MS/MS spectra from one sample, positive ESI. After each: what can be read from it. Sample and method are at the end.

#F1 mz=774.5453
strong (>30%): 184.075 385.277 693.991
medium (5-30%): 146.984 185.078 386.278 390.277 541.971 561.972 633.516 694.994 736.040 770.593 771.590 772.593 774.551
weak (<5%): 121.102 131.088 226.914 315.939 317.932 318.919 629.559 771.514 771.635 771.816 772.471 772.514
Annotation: C45H77NO7P+; most likely C45H76NO7P as [M+H]+. No structure assigned. Likely class: Glycerophospholipids. Estimated probability 0.76. It comes off at 13.8 min.
Peak formulas, by exact mass: 146.984 = C4H4O4P+; 184.075 = C5H15NO4P+; 385.277 = C25H37O3+; 390.277 = C20H41NO4P+; 774.551 = C45H77NO7P+ (precursor)

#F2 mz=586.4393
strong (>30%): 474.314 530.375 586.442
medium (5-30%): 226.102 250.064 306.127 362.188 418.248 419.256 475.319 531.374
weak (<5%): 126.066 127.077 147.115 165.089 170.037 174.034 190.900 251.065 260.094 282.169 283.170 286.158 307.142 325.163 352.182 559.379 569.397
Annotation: Tentative composition C38H56N3O2+. This scan alone may not settle the call. Estimated probability 0.71. It comes off at 13.8 min.
Peak formulas, by exact mass: 306.127 = C23H16N+; 362.188 = C22H24N3O2+; 474.314 = C30H40N3O2+; 530.375 = C34H48N3O2+ loss of C4H8; 586.442 = C38H56N3O2+ (precursor)

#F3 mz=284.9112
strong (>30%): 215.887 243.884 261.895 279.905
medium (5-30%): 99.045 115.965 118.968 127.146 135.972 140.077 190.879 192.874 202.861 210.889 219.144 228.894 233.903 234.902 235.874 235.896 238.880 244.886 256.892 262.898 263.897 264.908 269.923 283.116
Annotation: Likely inorganic or metal-containing ion. Estimated probability 0.65. It comes off at 14.1 min.

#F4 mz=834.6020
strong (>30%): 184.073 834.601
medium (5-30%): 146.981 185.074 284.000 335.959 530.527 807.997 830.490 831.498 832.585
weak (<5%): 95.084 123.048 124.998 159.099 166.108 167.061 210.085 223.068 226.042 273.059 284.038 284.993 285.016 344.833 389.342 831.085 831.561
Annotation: Composition C48H85NO8P+; not identified further. It comes off at 13.9 min.

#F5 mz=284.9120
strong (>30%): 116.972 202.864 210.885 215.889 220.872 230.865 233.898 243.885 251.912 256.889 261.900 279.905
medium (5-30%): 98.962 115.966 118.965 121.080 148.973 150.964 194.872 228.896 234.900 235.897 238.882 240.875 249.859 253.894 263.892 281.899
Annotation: Likely inorganic or metal-containing ion. Estimated probability 0.65. It comes off at 14.1 min.

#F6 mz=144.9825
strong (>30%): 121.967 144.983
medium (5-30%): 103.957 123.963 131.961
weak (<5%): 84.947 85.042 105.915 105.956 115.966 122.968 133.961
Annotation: Likely inorganic or metal-containing ion. Estimated probability 0.80. It comes off at 14.0 min.

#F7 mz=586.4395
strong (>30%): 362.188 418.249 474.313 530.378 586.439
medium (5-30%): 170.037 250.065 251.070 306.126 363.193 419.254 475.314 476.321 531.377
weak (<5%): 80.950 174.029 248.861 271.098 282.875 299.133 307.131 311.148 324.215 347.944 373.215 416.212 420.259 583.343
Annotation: C36H61NO3P+; most likely C36H60NO3P as [M+H]+. No structure assigned. Likely class: Benzene and substituted derivatives. This scan alone may not settle the call. Estimated probability 0.73. It comes off at 13.8 min.
Peak formulas, by exact mass: 306.126 = C16H21NO3P+; 362.188 = C20H29NO3P+; 474.313 = C28H45NO3P+; 530.378 = C32H53NO3P+ loss of C4H8; 586.439 = C36H61NO3P+ (precursor)

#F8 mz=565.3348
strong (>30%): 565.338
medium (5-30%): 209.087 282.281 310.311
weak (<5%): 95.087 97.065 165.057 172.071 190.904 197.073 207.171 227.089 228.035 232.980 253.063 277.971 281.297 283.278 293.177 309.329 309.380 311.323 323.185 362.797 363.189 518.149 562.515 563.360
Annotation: Fragments with one fitting formula: 95.087 C7H11+. No confident formula. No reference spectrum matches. It comes off at 14.2 min.

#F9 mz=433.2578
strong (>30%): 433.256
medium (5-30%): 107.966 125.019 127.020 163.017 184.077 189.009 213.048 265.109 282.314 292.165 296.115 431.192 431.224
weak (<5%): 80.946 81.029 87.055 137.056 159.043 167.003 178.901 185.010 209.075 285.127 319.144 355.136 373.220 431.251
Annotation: Fragments with one fitting formula: 87.055 C3H7N2O+. No confident formula. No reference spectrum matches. It comes off at 14.3 min.

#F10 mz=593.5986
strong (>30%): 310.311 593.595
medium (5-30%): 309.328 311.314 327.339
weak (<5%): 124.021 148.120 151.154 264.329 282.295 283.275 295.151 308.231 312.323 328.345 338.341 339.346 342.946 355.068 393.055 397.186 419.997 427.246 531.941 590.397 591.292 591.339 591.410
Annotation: Candidate ion formulas, none certain: C38H77N2O2+, score 0.56. If right, neutral C38H76N2O2, [M+H]+. Assuming C38H77N2O2+: fragment formulas: 327.339 C20H43N2O+, 310.311 C20H40NO+, 309.328 C20H41N2+. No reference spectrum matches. It comes off at 13.7 min.

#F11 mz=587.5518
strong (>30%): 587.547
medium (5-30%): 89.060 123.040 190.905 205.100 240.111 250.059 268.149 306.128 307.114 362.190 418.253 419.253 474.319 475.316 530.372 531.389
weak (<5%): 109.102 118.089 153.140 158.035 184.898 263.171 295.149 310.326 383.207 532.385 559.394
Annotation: Fragments with one fitting formula: 153.140 C9H17N2+, 109.102 C8H13+, 89.060 C4H9O2+. Commonly read as 89.060 (polyethylene glycol unit), though other structures fit. No confident formula. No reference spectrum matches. It comes off at 13.8 min.

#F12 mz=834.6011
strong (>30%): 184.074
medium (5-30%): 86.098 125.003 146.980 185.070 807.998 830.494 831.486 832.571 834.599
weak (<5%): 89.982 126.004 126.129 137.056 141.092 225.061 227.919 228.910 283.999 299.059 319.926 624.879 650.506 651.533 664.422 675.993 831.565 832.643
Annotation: C48H85NO8P+; most likely C48H84NO8P as [M+H]+. No structure assigned. Likely class: Glycerophospholipids. Estimated probability 0.98. It comes off at 14.3 min.
Peak formulas, by exact mass: 184.074 = C5H15NO4P+; 834.599 = C48H85NO8P+ (precursor)

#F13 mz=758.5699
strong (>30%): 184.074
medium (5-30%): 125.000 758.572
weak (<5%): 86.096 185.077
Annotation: A weak lead: PC 34:2, C42H80NO8P, [M+H]+. Estimated probability 0.54. It comes off at 13.9 min.
Peak formulas, by exact mass: 125.000 = C2H6O4P+; 184.074 = C5H15NO4P+; 758.572 = C42H81NO8P+ (precursor)

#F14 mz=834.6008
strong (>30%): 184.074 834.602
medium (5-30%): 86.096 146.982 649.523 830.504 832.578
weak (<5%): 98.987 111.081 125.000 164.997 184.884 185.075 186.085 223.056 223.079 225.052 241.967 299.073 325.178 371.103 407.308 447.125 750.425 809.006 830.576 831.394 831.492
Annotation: C48H85NO8P+; most likely C48H84NO8P as [M+H]+. No structure assigned. Likely class: Glycerophospholipids. This scan alone may not settle the call. Estimated probability 0.91. It comes off at 14.3 min.
Peak formulas, by exact mass: 125.000 = C2H6O4P+; 184.074 = C5H15NO4P+; 649.523 = C43H69O4+; 834.602 = C48H85NO8P+ (precursor)

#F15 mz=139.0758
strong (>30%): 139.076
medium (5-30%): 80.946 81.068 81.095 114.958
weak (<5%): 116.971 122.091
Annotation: Tentative composition C8H11O2+. This scan alone may not settle the call. It comes off at 14.0 min.

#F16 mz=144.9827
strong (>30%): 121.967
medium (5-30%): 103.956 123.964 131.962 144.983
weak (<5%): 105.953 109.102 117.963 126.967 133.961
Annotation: Likely inorganic or metal-containing ion. Estimated probability 0.80. It comes off at 14.0 min.

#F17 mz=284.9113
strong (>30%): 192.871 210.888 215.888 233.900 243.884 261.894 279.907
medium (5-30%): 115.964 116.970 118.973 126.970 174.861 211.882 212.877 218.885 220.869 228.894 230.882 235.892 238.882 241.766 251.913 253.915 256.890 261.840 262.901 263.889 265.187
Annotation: Likely inorganic or metal-containing ion. Estimated probability 0.65. It comes off at 14.1 min.

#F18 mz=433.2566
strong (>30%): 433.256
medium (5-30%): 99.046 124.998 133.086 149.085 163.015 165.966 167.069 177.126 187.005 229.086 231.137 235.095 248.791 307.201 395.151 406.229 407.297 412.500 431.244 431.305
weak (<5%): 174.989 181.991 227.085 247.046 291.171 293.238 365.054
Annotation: Tentative composition C23H38NaO6+. It comes off at 13.7 min.

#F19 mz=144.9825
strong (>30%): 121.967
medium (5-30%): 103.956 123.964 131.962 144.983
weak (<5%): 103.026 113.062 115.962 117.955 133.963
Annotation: Likely inorganic or metal-containing ion. Estimated probability 0.80. It comes off at 13.9 min.

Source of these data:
Organism: Homo sapiens
Acquired on: maXis 4G
Preparation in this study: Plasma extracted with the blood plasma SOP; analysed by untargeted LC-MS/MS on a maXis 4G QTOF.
Material: blood plasma
Clinical group: healthy
Dataset: Nobel twin study blood plasma
